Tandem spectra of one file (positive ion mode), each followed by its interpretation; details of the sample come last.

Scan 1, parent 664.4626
ABUNDANT (above 33% of base peak):
647.433 [C34H63O11+] / 664.466 [C34H66NO11+ (precursor)]
LESS ABUNDANT (8-33%):
648.438
LOW ABUNDANCE (below 8%):
107.088 / 121.066 / 133.089 / 270.031 / 277.219 / 291.200 / 321.241 [C20H33O3+] / 353.212 / 527.282 / 535.309 [C26H47O11+] / 536.297 / 551.465 / 649.452 / 650.435 / 662.422
-> C34H66NO11+; most likely C34H62O11 as [M+NH4]+. No structure assigned. A better scan would help confirm this. (p = 0.87). It comes off at 23.6 min.
Structure candidates for C34H62O11 [M+NH4]+, most likely first: Oxtoxynol-10, CC(C)(C)CC(C)(C)c1ccc(OCCOCCOCCOCCOCCOCCOCCOCCOCCOCCO)cc1: 0.39; CCCCCC(C)(C)c1ccc(OCCOCCOCCOCCOCCOCCOCCOCCOCCOCCO)cc1: 0.06; CCCCCCCCc1ccc(OCCOCCOCCOCCOCCOCCOCCOCCOCCOCCO)cc1: 0.04; CCCCCCCCc1ccccc1OCCOCCOCCOCCOCCOCCOCCOCCOCCOCCO: 0.03; other: 0.48

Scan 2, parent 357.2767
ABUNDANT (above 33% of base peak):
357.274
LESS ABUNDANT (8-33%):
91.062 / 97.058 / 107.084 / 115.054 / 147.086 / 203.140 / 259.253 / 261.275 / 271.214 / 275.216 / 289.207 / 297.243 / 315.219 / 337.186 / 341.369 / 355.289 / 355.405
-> Ion formula probably C24H37O2+. Another ion of the same compound would help confirm this. Some main peaks are unassigned, so the spectrum may be mixed. It comes off at 23.6 min.

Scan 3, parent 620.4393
ABUNDANT (above 33% of base peak):
603.412 [C32H59O10+] / 604.413 / 620.435 [C32H62NO10+ (precursor)]
LESS ABUNDANT (8-33%):
277.217 [C18H29O2+] / 321.240 [C20H33O3+] / 352.232 [C16H34NO7+] / 491.285 [C24H43O10+]
LOW ABUNDANCE (below 8%):
278.225 / 323.186 / 353.240 / 377.250 / 447.260 [C22H39O9+] / 483.205 / 492.287 / 559.369 / 591.372 / 605.409 / 618.364
-> C32H62NO10+; most likely C32H58O10 as [M+NH4]+. No structure assigned. (p = 0.84). It comes off at 23.7 min.
Structure candidates for C32H58O10 [M+NH4]+, most likely first: Igepal CA, CC(C)(C)CC(C)(C)c1ccc(OCCOCCOCCOCCOCCOCCOCCOCCOCCO)cc1: 0.52; other: 0.48

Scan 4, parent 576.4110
ABUNDANT (above 33% of base peak):
447.259 [C22H39O9+] / 559.386 [C30H55O9+] / 576.413 [C30H58NO9+ (precursor)]
LESS ABUNDANT (8-33%):
277.211 / 448.265 / 560.381 [C29H54NO9+] / 561.388
LOW ABUNDANCE (below 8%):
107.081 / 109.097 / 121.065 / 133.086 [C6H13O3+] / 278.226 / 303.235 / 321.245 / 322.236 / 365.271 / 471.317 / 515.352 [C28H51O8+]
-> Ion formula probably C30H58NO9+. (p = 0.89). It comes off at 23.8 min.

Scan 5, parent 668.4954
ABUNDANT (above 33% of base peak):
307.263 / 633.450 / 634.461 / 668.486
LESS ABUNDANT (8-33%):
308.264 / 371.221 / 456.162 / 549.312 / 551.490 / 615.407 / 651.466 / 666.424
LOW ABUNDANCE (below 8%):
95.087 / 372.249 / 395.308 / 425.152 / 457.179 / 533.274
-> Mass differences fit NH3 to 651.466, H2O + NH3 to 633.450. Tentative formulas, best first: C40H66N3O5+ 0.11. It comes off at 23.8 min.

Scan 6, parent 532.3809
ABUNDANT (above 33% of base peak):
403.234 [C20H35O8+] / 515.353 [C28H51O8+]
LESS ABUNDANT (8-33%):
277.218 [C18H29O2+] / 315.174 / 321.247 / 404.233 / 516.364 / 517.370 / 532.379 [C28H54NO8+ (precursor)]
LOW ABUNDANCE (below 8%):
96.038 / 118.078 / 119.074 / 121.059 / 133.084 / 405.238 / 459.232 / 471.337 / 497.353
-> Tentatively CC(C)(C)CC(C)(C)c1ccc(OCCOCCOCCOCCOCCOCCOCCO)cc1 (C28H50O8, [M+NH4]+). Class: Benzene and substituted derivatives. (p = 0.61). It comes off at 23.9 min.
Structure candidates for C28H50O8 [M+NH4]+, most likely first: CC(C)(C)CC(C)(C)c1ccc(OCCOCCOCCOCCOCCOCCOCCO)cc1: 0.61; CCCCCC(C)(C)c1ccc(OCCOCCOCCOCCOCCOCCOCCO)cc1: 0.03; other: 0.36

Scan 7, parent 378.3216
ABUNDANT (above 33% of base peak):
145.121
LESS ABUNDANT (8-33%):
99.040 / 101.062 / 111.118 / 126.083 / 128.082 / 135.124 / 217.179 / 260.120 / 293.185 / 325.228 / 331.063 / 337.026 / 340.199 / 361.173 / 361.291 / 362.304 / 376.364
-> Ion formula probably C20H44NO5+. Some main peaks are unassigned, so the spectrum may be mixed. It comes off at 23.9 min.

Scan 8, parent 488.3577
ABUNDANT (above 33% of base peak):
277.218 / 359.207 [C18H31O7+ from *c1ccc(OCCOCCOCCOCCOCCOCCO)cc1] / 471.330 [C26H47O7+]
LESS ABUNDANT (8-33%):
315.176 [C16H27O6+] / 321.243 / 360.207 / 472.330 [C25H46NO7+] / 488.362
LOW ABUNDANCE (below 8%):
91.047 / 105.075 / 121.059 / 133.093 / 271.147 / 469.360 / 473.340 / 486.311
-> Likely CC(C)(C)CC(C)(C)c1ccc(OCCOCCOCCOCCOCCOCCO)cc1 (C26H46O7, [M+NH4]+). (p = 0.70). It comes off at 24.0 min.
Structure candidates for C26H46O7 [M+NH4]+, most likely first: CC(C)(C)CC(C)(C)c1ccc(OCCOCCOCCOCCOCCOCCO)cc1: 0.70; other: 0.30

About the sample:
Organism: Bacteria (unidentified marine isolate)
Acquired on: micrOTOF-Q II
Medium: A1 liquid medium
Material: bacterial culture extract
Insecticidal activity class: C
Method: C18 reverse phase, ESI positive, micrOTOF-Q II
Extract: ethyl acetate
Title: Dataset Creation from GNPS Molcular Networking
Keywords: Marine, Bacteria
